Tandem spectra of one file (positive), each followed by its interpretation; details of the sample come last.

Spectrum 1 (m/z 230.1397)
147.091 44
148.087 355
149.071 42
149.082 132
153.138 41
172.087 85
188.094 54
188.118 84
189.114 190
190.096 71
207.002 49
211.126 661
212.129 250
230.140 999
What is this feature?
Likely formula C12H15N5 ([M+H]+, ion C12H16N5+). Observed at 11.8 min.

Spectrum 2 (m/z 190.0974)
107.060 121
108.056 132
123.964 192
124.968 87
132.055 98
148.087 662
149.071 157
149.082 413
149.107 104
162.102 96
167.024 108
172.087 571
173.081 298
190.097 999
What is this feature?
Likely formula C10H11N3O ([M+H]+, ion C10H12N3O+). Observed at 11.8 min.
Candidates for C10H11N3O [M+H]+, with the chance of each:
  Cc1cc(C)n2c(=O)cc(C)nc2n1 (in silico) (0.10)
  something else (0.90)
Peak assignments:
  107.060: C6H7N2+
  108.056: C5H6N3+
  132.055: C7H6N3+
  148.087: C8H10N3+
  149.071: C8H9N2O+
  162.102: C9H12N3+
  172.087: C10H10N3+
  190.097: C10H12N3O+ precursor

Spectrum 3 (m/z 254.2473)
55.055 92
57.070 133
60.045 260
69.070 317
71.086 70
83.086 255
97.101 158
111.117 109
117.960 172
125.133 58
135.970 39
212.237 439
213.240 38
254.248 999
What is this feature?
Likely formula C16H31NO ([M+H]+, ion C16H32NO+). Observed at 11.8 min.
Peak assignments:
  55.055: C4H7+
  57.070: C4H9+
  60.045: C2H6NO+
  69.070: C5H9+
  71.086: C5H11+
  83.086: C6H11+
  97.101: C7H13+
  111.117: C8H15+
  125.133: C9H17+
  212.237: C14H30N+
  254.248: C16H32NO+ precursor

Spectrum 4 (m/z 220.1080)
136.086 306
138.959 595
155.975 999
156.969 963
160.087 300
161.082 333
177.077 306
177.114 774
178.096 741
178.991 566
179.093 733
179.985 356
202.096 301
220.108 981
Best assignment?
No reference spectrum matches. Formula: undetermined. Losses from the precursor: C2H4O2 to 160.087. Observed at 11.7 min.

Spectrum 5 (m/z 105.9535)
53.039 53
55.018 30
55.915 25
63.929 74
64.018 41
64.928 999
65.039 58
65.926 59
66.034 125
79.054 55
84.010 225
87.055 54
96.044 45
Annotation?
Reads as inorganic or metal-containing ion. This scan alone may not settle the call. Observed at 11.8 min.

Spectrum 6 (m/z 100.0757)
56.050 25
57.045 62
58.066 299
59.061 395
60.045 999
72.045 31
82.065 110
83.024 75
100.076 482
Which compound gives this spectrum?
Likely formula C5H9NO ([M+H]+, ion C5H10NO+). Observed at 11.7 min.
Candidates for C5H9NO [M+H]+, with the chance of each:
  N-[(Z)-prop-1-enyl]acetamide, CC=CNC(C)=O (0.07)
  N-prop-1-en-2-ylacetamide, C=C(C)NC(C)=O (0.05)
  something else (0.88)
Peak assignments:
  58.066: C3H8N+
  60.045: C2H6NO+
  82.065: C5H8N+
  100.076: C5H10NO+ precursor

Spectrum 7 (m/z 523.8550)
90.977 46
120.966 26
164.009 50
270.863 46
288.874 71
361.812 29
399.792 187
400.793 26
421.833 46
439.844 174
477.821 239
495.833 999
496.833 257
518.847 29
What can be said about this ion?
Reads as inorganic or metal-containing ion. Observed at 11.8 min.

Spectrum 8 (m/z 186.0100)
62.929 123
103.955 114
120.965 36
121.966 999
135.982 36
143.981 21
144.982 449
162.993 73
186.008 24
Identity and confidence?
Reads as inorganic or metal-containing ion. Observed at 11.8 min.

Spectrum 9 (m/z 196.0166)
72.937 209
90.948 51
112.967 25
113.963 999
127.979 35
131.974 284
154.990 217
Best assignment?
Reads as inorganic or metal-containing ion. Observed at 11.9 min.

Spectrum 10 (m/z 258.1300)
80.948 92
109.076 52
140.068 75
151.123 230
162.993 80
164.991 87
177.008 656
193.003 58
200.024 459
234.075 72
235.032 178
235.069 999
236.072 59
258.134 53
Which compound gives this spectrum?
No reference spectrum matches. Formula: undetermined. Observed at 11.8 min.

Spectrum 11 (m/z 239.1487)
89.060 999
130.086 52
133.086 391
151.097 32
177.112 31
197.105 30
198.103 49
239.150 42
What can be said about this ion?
Likely pentaethylene glycol, OCCOCCOCCOCCOCCO (C10H22O6, [M+H]+). Likely class: Organooxygen compounds. Observed at 11.7 min.
Candidates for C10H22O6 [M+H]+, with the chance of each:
  pentaethylene glycol, OCCOCCOCCOCCOCCO (0.88)
  something else (0.12)
Peak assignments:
  89.060: C4H9O2+ from *CCOCCO
  133.086: C6H13O3+ from *CCOCCOCCO
  239.150: C10H23O6+ precursor

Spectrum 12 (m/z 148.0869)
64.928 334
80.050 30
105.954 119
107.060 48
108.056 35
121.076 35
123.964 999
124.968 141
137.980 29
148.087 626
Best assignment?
Ion formula probably C8H10N3+. Possibly formed in the source. Some main peaks are unassigned, so the spectrum may be mixed. Observed at 11.7 min.

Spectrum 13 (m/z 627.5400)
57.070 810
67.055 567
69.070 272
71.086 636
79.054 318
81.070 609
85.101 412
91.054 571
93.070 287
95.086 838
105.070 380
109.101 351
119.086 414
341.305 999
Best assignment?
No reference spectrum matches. Formula: undetermined. Observed at 11.8 min.

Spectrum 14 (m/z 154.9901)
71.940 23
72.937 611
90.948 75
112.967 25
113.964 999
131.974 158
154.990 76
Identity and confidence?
Reads as inorganic or metal-containing ion. Observed at 11.8 min.

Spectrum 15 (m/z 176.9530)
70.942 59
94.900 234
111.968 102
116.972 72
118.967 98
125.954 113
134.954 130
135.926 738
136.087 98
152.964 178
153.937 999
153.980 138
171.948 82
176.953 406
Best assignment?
Reads as inorganic or metal-containing ion. This scan alone may not settle the call. Observed at 11.9 min.

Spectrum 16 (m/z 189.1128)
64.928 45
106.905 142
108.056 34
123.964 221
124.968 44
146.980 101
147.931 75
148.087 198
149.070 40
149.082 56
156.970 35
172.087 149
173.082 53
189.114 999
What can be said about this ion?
Ion formula C10H13N4+; adduct and structure open. This scan alone may not settle the call. Observed at 11.8 min.

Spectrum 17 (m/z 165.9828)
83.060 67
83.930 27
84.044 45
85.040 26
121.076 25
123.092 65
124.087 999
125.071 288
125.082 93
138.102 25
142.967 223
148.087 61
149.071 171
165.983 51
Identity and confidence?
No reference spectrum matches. Formula: undetermined. Observed at 11.8 min.

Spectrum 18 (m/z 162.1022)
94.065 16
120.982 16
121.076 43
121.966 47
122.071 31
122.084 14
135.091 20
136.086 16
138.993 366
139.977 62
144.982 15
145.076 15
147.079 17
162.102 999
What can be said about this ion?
Ion formula C9H12N3+; adduct and structure open. This scan alone may not settle the call. Observed at 11.8 min.

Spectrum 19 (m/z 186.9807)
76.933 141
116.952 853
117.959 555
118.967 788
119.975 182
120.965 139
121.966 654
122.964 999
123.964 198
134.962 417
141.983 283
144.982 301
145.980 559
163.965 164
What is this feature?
Reads as inorganic or metal-containing ion. Observed at 11.8 min.

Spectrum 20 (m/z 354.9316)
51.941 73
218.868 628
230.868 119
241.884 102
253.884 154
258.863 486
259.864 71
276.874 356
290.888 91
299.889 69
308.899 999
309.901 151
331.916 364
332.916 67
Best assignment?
Reads as inorganic or metal-containing ion. Observed at 11.8 min.

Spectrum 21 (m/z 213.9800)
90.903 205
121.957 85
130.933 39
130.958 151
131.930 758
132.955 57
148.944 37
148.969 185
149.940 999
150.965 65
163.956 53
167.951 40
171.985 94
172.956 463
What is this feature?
Reads as inorganic or metal-containing ion. Observed at 11.9 min.

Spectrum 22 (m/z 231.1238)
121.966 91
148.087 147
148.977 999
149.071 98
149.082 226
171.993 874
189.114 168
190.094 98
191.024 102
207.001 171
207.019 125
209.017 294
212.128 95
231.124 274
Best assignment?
Ion formula C12H15N4O+; adduct and structure open. This scan alone may not settle the call. Some main peaks are unassigned, so the spectrum may be mixed. Observed at 11.8 min.

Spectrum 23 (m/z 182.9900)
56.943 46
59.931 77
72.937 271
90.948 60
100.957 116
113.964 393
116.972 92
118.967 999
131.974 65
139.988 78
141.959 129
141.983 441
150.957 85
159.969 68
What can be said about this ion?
Reads as inorganic or metal-containing ion. Observed at 11.8 min.

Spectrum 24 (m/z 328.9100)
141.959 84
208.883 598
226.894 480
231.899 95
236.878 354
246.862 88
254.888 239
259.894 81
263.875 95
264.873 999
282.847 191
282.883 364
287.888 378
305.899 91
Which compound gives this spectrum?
Reads as inorganic or metal-containing ion. Observed at 11.9 min.

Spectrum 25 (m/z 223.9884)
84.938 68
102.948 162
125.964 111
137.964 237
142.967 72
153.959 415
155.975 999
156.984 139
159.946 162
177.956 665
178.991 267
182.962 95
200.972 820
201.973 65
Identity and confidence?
Reads as inorganic or metal-containing ion. Observed at 11.7 min.

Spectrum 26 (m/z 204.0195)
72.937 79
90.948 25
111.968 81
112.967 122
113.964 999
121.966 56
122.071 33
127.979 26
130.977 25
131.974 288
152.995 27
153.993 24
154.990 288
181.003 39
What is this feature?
Reads as inorganic or metal-containing ion. Observed at 11.8 min.

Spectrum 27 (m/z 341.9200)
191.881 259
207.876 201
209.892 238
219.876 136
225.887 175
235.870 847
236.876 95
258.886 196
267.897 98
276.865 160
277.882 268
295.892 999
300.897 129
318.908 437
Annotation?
Reads as inorganic or metal-containing ion. Observed at 11.9 min.

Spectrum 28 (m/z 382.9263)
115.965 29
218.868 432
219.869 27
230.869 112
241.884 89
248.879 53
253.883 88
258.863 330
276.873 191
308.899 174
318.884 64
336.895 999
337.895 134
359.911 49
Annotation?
Reads as inorganic or metal-containing ion. Observed at 11.8 min.

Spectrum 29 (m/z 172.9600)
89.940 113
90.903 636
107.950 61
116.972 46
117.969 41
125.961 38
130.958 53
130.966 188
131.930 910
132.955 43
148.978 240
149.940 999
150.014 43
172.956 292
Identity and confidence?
Reads as inorganic or metal-containing ion. Observed at 11.8 min.

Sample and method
Mass spectrometer: Q Exactive
Run details: run type: blank; method: C18 reverse phase, positive mode, Q Exactive
Dataset: ONR Primary - plasma
Accession: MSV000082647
